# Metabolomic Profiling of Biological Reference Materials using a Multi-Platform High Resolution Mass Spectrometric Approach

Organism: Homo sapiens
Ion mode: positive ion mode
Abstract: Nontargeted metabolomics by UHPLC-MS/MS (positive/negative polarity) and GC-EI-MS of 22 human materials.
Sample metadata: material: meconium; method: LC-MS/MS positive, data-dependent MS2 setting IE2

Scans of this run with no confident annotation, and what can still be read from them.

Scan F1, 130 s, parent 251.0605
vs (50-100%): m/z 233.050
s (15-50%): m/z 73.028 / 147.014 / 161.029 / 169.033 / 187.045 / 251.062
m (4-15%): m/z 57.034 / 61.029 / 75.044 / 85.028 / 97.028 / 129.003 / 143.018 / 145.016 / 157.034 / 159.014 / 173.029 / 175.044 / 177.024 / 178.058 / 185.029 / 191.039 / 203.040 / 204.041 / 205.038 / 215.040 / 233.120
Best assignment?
Precursor loses H2O to 233.050, 2 H2O to 215.040, C2H4O2 to 191.039, CH2O2 + H2O to 187.045. Small ions: 57.034 C3H5O+.

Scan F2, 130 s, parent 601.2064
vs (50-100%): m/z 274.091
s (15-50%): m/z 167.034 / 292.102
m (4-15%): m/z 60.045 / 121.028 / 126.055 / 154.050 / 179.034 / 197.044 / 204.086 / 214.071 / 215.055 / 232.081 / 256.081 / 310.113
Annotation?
Tentatively alpha-Neu5Ac-(2->8)-Neu5Ac, CC(=O)NC1C(O)CC(OC(CO)C(O)C2OC(O)(C(=O)O)CC(O)C2NC(C)=O)(C(=O)O)OC1C(O)C(O)CO or a related isomer (C22H36N2O17, [M+H]+).
Peaks: 60.045 C2H6NO+ | 121.028 C7H5O2+ | 126.055 C6H8NO2+ | 154.050 C7H8NO3+ | 167.034 C8H7O4+ | 179.034 C9H7O4+ | 197.044 C9H9O5+ | 204.086 C8H14NO5+ | 214.071 C9H12NO5+ | 215.055 C9H11O6+ | 232.081 C9H14NO6+ | 256.081 C11H14NO6+ | 274.091 C11H16NO7+ | 292.102 C11H18NO8+ | 310.113 C11H20NO9+
Structure candidates for C22H36N2O17 [M+H]+, most likely first: alpha-Neu5Ac-(2->8)-Neu5Ac, CC(=O)NC1C(O)CC(OC(CO)C(O)C2OC(O)(C(=O)O)CC(O)C2NC(C)=O)(C(=O)O)OC1C(O)C(O)CO: 0.35 | alpha-NeuNAc-(2->9)-NeuNAc, CC(=O)NC1C(O)CC(O)(C(=O)O)OC1C(O)C(O)COC1(C(=O)O)CC(O)C(NC(C)=O)C(C(O)C(O)CO)O1: 0.10 | none of these: 0.55

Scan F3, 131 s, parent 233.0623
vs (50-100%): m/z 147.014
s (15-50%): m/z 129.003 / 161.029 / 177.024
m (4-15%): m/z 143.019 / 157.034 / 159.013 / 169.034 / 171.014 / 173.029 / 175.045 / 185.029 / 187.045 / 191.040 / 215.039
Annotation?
Best ion formula, uncertain: C7H14NaO7+. This spectrum alone may not be enough to confirm it. Some main peaks are unassigned, so the spectrum may be mixed.

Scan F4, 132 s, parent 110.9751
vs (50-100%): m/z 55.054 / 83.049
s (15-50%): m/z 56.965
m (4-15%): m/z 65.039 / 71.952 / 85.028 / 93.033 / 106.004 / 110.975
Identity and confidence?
Likely calcium adduct ion: CaC3H3O2+.

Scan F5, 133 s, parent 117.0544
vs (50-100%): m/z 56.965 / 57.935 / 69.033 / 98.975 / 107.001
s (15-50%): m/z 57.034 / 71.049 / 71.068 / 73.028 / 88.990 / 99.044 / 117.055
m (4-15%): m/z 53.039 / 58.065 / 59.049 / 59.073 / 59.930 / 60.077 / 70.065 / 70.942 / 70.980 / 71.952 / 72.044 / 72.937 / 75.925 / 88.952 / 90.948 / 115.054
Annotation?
C5H9O3+; most likely C5H8O3 as [M+H]+. No structure assigned.

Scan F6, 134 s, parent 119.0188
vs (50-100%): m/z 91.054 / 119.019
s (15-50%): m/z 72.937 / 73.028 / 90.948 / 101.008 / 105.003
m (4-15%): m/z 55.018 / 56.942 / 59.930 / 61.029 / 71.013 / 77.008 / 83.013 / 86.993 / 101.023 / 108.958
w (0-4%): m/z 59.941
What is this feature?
Likely magnesium adduct ion: MgC2H7O4+. A better scan would help confirm this.

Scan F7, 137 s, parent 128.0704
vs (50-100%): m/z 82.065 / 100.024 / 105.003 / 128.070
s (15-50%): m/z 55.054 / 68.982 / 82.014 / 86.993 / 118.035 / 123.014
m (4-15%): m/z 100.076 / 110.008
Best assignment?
Best ion formula, uncertain: C6H10NO2+. Some main peaks are unassigned, so the spectrum may be mixed.

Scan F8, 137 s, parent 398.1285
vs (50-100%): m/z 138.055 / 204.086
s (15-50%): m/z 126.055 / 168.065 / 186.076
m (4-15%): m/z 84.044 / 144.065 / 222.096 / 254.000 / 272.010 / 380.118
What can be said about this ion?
Tentatively beta-GlcpA-(1->3)-GalpNAc, CC(=O)NC1C(O)OC(CO)C(O)C1OC1OC(C(=O)O)C(O)C(O)C1O or a related isomer (C14H23NO12, [M+H]+). Class: Organooxygen compounds.
Peaks: 84.044 C4H6NO+ | 126.055 C6H8NO2+ | 138.055 C7H8NO2+ | 144.065 C6H10NO3+ | 168.065 C8H10NO3+ | 186.076 C8H12NO4+ | 204.086 C8H14NO5+ | 222.096 C8H16NO6+ | 380.118 C14H22NO11+ (H2O lost)
Structure candidates for C14H23NO12 [M+H]+, most likely first: beta-GlcpA-(1->3)-GalpNAc, CC(=O)NC1C(O)OC(CO)C(O)C1OC1OC(C(=O)O)C(O)C(O)C1O: 0.57 | alpha-GlcNAc-(1->4)-GlcA, CC(=O)NC1C(OC2C(C(=O)O)OC(O)C(O)C2O)OC(CO)C(O)C1O: 0.04 | none of these: 0.39

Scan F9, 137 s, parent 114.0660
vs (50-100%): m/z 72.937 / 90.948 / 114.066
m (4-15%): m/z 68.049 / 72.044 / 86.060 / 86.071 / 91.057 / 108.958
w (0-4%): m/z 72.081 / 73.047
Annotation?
The ion is C4H8N3O+. A better scan would help confirm this.

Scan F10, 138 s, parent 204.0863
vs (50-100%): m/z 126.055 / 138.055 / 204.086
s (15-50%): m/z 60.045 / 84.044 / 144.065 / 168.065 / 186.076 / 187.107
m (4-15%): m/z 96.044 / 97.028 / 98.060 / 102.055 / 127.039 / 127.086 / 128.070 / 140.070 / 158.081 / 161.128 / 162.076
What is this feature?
Likely N-acetylglucosamine, CC(=O)NC1C(O)OC(CO)C(O)C1O or a close isomer (C8H15NO6, [M+H-H2O]+).
Peaks: 60.045 C2H6NO+ | 84.044 C4H6NO+ | 96.044 C5H6NO+ | 97.028 C5H5O2+ | 98.060 C5H8NO+ | 102.055 C4H8NO2+ | 126.055 C6H8NO2+ (C2H6O3 lost) | 127.039 C6H7O3+ (C2H7NO2 lost) | 128.070 C6H10NO2+ (C2H4O3 lost) | 138.055 C7H8NO2+ (CH6O3 lost) | 140.070 C7H10NO2+ (CH2O2 + H2O lost) | 144.065 C6H10NO3+ (C2H4O2 lost) | 158.081 C7H12NO3+ (CH2O2 lost) | 162.076 C6H12NO4+ (C2H2O lost) | 168.065 C8H10NO3+ (2 H2O lost) | 186.076 C8H12NO4+ (H2O lost) | 204.086 precursor
Structure candidates for C8H15NO6 [M+H-H2O]+, most likely first: N-acetylglucosamine, CC(=O)NC1C(O)OC(CO)C(O)C1O: 0.22 | N-Acetyl-D-Mannosamine, CC(=O)NC(C=O)C(O)C(O)C(O)CO: 0.05 | none of these: 0.73

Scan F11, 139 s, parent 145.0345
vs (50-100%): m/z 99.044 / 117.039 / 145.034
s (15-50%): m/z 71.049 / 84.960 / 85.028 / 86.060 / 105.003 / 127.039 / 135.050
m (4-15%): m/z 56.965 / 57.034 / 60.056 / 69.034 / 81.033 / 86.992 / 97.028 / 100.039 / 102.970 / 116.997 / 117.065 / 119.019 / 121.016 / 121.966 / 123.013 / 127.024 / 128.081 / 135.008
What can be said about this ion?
Precursor loses CO to 117.039.

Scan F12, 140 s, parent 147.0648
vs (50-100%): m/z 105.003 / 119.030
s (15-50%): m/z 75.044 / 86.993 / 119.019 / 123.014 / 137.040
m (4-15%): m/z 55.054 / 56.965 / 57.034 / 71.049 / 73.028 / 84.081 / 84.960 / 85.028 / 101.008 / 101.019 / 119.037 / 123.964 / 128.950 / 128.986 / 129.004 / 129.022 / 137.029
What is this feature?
Best ion formula, uncertain: C6H11O4+. Some main peaks are unassigned, so the spectrum may be mixed.

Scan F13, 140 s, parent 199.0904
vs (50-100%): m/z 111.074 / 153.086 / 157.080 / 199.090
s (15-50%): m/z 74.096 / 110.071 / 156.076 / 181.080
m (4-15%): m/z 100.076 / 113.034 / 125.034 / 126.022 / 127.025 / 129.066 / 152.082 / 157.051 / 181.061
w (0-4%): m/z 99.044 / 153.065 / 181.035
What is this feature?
The ion is C8H12N3O3+. What was isolated is the M+1 isotope of that ion.

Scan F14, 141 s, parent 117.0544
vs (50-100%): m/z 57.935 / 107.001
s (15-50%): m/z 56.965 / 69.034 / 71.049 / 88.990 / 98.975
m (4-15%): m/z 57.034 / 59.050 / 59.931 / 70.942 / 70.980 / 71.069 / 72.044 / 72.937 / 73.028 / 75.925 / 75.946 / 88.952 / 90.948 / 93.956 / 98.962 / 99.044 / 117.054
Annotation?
C5H9O3+; most likely C5H8O3 as [M+H]+. No structure assigned.

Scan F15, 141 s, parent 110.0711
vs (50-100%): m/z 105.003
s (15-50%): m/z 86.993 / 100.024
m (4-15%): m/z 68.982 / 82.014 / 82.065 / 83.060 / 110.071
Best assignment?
C5H8N3+; most likely C5H7N3 as [M+H]+. No structure assigned. Some main peaks are unassigned, so the spectrum may be mixed.

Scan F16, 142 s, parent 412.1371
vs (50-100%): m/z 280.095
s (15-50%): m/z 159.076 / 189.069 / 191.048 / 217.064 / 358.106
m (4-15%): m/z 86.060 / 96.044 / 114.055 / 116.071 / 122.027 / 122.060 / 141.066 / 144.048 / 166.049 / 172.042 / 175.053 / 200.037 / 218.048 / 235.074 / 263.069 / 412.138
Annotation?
Precursor loses 3 H2O to 358.106, C5H8O4 to 280.095. Small ions: 159.076 C6H11N2O3+, 122.060 C7H8NO+, 116.071 C5H10NO2+, 114.055 C5H8NO2+, 96.044 C5H6NO+, 86.060 C4H8NO+. Ranked ion formulas (unconfirmed): C14H26N3O9S+ (100% of fragment height).

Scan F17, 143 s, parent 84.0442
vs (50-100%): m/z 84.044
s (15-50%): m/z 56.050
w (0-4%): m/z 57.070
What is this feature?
C4H6NO+; most likely C4H5NO as [M+H]+. No structure assigned.
Peaks: 56.050 C3H6N+ (CO lost) | 84.044 precursor

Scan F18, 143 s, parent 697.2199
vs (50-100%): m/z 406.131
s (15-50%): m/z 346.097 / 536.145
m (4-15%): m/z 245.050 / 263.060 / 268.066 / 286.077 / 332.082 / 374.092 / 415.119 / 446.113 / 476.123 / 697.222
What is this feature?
Ranked ion formulas (unconfirmed): C32H38N2NaO14+ (98% of fragment height).

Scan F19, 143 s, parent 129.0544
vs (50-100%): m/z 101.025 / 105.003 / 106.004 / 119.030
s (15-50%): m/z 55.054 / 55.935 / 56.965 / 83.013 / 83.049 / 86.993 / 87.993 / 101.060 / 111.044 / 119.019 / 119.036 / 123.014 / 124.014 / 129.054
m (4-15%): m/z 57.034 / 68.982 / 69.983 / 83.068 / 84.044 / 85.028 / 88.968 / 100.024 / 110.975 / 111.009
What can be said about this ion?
Best ion formula, uncertain: C6H9O3+. Some main peaks are unassigned, so the spectrum may be mixed.
